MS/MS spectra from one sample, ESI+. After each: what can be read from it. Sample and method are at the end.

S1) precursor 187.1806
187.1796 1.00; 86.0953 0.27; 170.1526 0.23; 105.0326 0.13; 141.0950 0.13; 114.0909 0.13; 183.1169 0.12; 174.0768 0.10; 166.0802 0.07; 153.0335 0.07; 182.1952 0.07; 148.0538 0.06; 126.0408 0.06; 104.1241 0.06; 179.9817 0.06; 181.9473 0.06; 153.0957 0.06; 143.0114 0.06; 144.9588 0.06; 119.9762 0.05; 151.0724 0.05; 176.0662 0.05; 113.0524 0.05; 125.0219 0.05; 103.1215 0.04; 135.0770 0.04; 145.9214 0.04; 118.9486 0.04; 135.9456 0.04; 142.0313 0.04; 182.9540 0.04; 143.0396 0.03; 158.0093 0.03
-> Likely formula C10H22N2O ([M+H]+, ion C10H23N2O+). Eluted at 64 s.

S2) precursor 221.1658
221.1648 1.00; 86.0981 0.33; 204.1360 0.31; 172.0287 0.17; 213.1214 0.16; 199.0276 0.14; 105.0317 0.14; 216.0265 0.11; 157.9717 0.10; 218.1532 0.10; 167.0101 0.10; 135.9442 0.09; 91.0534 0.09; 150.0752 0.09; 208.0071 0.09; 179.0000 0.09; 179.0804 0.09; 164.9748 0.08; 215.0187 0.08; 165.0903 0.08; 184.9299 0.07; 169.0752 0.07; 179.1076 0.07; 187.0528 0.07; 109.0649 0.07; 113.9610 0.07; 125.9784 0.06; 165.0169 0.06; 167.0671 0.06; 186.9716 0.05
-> Fragments with one fitting formula: 109.0649 C7H9O+, 91.0534 C7H7+. Often a marker: 91.0534 (benzyl or tropylium); isomers are possible. No formula scored well. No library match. Eluted at 102 s.

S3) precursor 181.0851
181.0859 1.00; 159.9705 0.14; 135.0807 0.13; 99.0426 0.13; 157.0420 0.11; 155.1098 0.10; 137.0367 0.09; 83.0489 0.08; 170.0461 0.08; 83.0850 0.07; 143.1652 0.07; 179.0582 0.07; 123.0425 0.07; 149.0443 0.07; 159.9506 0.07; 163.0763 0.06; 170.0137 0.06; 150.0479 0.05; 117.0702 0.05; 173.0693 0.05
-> Best ion formula, uncertain: C10H13O3+. A better scan would help confirm this. Eluted at 117 s.

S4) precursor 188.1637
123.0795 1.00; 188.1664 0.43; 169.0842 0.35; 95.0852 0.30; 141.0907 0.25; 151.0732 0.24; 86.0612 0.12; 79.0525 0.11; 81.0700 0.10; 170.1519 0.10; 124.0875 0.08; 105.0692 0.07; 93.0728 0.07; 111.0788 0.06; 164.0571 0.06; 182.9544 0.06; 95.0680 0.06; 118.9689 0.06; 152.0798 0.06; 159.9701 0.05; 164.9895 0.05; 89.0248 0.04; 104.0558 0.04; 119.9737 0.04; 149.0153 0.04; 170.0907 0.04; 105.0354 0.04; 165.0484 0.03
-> No formula scored well. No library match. Eluted at 131 s.

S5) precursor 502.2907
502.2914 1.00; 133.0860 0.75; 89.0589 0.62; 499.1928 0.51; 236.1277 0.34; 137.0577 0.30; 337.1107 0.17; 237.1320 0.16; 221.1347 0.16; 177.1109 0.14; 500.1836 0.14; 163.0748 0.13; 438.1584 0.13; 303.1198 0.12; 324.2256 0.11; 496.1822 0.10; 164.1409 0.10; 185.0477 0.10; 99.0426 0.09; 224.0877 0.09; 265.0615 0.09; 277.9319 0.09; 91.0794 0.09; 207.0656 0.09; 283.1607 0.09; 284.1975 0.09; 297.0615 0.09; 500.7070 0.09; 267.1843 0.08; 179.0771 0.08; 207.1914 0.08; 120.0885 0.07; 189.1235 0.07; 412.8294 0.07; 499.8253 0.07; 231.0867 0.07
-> Fragments with one fitting formula: 133.0860 C6H13O3+, 89.0589 C4H9O2+. Often a marker: 133.0860 (polyethylene glycol unit), 89.0589 (polyethylene glycol unit); isomers are possible. No formula scored well. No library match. Eluted at 160 s.

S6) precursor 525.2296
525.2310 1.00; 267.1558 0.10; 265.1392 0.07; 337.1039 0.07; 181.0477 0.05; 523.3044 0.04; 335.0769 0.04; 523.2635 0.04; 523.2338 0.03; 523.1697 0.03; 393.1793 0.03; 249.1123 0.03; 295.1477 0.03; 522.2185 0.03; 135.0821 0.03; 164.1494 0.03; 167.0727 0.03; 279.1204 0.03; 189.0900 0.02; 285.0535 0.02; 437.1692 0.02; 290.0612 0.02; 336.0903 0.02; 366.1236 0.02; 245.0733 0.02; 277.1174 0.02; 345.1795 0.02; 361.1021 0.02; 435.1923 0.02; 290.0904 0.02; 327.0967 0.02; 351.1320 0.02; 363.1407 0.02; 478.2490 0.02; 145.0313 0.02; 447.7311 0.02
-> The ion is C24H38NaO11+. This ion alone may not settle the call. Eluted at 165 s.

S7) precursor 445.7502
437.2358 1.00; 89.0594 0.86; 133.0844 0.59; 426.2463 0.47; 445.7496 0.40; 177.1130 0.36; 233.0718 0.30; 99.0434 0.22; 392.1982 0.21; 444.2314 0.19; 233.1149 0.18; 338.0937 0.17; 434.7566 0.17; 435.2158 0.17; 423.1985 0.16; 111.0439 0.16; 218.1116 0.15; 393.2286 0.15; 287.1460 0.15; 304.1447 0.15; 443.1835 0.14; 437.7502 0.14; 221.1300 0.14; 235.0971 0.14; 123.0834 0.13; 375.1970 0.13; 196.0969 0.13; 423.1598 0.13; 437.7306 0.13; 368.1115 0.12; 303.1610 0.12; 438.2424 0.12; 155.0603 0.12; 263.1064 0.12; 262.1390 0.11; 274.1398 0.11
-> Fragments with one fitting formula: 155.0603 C10H7N2+, 111.0439 C6H7O2+, 99.0434 C5H7O2+, 89.0594 C4H9O2+. Often a marker: 89.0594 (polyethylene glycol unit); isomers are possible. No formula scored well. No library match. Eluted at 185 s.

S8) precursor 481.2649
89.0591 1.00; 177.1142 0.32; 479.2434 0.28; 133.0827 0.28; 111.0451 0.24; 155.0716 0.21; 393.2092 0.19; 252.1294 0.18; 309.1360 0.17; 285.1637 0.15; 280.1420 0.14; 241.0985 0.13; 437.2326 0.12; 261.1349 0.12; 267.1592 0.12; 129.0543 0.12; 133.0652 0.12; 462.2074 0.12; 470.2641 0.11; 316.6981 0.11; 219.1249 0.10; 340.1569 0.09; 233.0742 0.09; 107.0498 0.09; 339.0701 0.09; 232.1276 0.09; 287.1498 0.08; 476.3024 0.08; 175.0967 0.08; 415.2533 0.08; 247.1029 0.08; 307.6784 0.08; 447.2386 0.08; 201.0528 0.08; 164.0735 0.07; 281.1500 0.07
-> Fragments with one fitting formula: 129.0543 C6H9O3+, 89.0591 C4H9O2+. Often a marker: 89.0591 (polyethylene glycol unit); isomers are possible. No formula scored well. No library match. Eluted at 190 s.

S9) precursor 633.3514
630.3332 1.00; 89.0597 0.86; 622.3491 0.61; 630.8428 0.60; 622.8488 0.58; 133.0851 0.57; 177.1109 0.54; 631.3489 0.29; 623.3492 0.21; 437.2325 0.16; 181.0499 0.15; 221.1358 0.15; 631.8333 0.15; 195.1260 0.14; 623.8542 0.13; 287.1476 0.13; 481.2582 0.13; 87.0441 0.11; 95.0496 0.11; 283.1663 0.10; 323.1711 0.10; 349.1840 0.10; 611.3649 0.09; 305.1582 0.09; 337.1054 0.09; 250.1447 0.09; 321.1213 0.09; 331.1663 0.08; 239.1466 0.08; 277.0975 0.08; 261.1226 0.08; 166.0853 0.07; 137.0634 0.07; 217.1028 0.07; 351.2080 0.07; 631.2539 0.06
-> Fragments with one fitting formula: 133.0851 C6H13O3+, 89.0597 C4H9O2+, 87.0441 C4H7O2+. Often a marker: 133.0851 (polyethylene glycol unit), 89.0597 (polyethylene glycol unit); isomers are possible. No formula scored well. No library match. Eluted at 195 s.

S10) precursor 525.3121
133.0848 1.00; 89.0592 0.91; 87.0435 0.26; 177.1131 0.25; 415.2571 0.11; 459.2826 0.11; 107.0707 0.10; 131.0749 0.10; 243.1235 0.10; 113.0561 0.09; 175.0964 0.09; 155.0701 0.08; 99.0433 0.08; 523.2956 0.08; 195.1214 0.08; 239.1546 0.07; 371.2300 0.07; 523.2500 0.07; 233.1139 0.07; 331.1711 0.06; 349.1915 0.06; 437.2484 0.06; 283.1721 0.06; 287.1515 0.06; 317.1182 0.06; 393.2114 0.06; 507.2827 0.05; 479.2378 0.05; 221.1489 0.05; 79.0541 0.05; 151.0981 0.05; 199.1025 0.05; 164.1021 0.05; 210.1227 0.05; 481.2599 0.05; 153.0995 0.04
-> Fragments with one fitting formula: 155.0701 C8H11O3+, 89.0592 C4H9O2+, 87.0435 C4H7O2+. Often a marker: 89.0592 (polyethylene glycol unit); isomers are possible. No formula scored well. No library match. Eluted at 208 s.

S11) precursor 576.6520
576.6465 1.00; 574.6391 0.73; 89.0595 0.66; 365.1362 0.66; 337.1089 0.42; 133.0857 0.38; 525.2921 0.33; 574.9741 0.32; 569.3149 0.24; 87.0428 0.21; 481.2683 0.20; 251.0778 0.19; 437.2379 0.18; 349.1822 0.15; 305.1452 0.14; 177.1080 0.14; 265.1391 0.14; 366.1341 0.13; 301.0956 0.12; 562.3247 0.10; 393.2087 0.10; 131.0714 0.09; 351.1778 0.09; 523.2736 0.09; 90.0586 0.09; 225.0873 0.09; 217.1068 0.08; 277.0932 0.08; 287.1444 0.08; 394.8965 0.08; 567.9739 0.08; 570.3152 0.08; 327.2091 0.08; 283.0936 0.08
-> Fragments with one fitting formula: 133.0857 C6H13O3+, 89.0595 C4H9O2+. Often a marker: 133.0857 (polyethylene glycol unit), 89.0595 (polyethylene glycol unit); isomers are possible. No formula scored well. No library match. Eluted at 211 s.

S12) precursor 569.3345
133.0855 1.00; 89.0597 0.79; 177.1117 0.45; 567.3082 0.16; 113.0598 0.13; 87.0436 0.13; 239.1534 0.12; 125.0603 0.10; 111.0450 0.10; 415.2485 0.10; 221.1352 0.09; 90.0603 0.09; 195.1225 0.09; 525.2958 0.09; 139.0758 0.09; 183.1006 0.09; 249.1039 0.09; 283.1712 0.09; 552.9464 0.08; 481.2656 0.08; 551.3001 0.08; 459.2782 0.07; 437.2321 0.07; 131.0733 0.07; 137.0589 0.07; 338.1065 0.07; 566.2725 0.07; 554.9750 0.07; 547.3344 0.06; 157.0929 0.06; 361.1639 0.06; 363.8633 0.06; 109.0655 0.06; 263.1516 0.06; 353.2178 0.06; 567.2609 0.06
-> Fragments with one fitting formula: 133.0855 C6H13O3+, 113.0598 C6H9O2+, 89.0597 C4H9O2+, 87.0436 C4H7O2+. Often a marker: 133.0855 (polyethylene glycol unit), 89.0597 (polyethylene glycol unit); isomers are possible. No formula scored well. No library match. Eluted at 212 s.

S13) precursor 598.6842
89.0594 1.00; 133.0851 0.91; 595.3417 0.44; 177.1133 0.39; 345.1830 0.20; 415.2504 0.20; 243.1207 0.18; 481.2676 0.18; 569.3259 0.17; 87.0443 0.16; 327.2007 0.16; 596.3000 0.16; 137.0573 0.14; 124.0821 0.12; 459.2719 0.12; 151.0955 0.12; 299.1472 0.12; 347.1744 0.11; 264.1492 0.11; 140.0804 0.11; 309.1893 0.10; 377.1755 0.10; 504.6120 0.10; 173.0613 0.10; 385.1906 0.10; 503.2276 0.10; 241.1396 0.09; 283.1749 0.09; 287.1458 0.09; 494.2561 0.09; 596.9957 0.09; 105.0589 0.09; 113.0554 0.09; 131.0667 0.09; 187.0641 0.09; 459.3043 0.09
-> Fragments with one fitting formula: 133.0851 C6H13O3+, 89.0594 C4H9O2+, 87.0443 C4H7O2+. Often a marker: 133.0851 (polyethylene glycol unit), 89.0594 (polyethylene glycol unit); isomers are possible. No formula scored well. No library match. Eluted at 215 s.

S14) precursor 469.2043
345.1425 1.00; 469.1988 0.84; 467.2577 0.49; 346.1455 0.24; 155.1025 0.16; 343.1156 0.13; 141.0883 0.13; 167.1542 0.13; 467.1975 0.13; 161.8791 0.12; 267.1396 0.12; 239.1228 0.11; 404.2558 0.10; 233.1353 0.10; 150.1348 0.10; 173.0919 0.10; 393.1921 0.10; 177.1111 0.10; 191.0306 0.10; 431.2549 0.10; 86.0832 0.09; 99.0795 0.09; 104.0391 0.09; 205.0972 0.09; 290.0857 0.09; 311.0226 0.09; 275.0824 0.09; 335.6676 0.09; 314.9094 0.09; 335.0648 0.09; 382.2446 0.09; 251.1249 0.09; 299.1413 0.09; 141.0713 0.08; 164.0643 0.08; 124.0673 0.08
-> Fragments with one fitting formula: 173.0919 C7H13N2O3+, 167.1542 C10H19N2+. No formula scored well. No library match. Eluted at 219 s.

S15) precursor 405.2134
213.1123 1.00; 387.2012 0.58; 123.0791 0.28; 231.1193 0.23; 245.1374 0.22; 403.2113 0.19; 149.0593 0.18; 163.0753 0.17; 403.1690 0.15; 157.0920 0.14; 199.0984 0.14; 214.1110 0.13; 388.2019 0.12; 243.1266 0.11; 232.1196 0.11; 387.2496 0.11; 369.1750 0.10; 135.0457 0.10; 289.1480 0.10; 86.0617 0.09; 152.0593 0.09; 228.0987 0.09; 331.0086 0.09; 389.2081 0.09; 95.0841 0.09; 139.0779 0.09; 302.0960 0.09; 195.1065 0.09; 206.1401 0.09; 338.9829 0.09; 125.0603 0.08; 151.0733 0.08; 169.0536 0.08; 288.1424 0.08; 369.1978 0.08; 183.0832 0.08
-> Best ion formula, uncertain: C19H33O9+. A better scan would help confirm this. Eluted at 223 s.
Peaks:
  123.0791 C8H11O+
  149.0593 C9H9O2+
  163.0753 C10H11O2+
  213.1123 C11H17O4+
  245.1374 C12H21O5+
  387.2012 C19H31O8+

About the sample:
Species: Homo sapiens
Mass spectrometer: maXis
Sample metadata: material: feces
Study: Danone fermentation study
